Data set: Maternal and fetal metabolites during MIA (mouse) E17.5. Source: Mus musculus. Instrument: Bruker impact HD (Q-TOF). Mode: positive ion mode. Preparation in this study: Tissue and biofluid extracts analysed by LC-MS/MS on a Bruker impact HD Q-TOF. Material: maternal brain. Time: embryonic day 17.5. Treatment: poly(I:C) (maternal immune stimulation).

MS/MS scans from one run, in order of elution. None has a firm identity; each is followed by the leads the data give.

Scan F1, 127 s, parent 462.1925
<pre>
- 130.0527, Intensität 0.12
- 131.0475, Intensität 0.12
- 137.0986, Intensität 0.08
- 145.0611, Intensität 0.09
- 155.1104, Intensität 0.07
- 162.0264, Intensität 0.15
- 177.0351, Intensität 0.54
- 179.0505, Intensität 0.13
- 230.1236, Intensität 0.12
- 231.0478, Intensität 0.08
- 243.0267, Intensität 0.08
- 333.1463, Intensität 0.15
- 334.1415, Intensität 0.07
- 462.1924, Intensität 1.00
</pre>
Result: Likely formula C19H31N3O8S ([M+H]+, ion C19H32N3O8S+). Class: Carboxylic acids and derivatives. This scan alone may not settle the call. Confidence 0.76.
Assigned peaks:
130.0527 C8H6N2+•
131.0475 C7H5N3+•
145.0611 C5H9N2O3+
177.0351 C8H7N3S+•
179.0505 C13H7O+
231.0478 C13H11O2S+
333.1463 C14H25N2O5S+
462.1924 C19H32N3O8S+ (precursor)

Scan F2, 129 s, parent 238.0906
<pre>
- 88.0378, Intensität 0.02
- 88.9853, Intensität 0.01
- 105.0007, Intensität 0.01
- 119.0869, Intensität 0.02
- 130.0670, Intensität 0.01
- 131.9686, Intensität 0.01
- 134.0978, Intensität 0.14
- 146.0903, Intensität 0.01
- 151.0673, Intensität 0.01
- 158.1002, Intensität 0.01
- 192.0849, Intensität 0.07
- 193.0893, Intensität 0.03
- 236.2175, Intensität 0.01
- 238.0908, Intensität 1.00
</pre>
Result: Ion formula probably C12H16NO2S+. This spectrum alone may not be enough to confirm it.

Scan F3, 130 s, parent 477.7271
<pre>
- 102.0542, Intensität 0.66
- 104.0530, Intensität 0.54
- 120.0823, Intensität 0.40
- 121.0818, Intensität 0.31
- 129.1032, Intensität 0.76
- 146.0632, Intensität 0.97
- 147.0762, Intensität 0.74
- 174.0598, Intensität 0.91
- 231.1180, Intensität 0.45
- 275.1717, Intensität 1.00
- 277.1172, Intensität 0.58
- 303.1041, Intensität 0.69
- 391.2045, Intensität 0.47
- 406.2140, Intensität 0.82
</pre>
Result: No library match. No formula scored well. Fragments with one fitting formula: 147.0762 C5H11N2O3+, 129.1032 C6H13N2O+, 102.0542 C4H8NO2+.
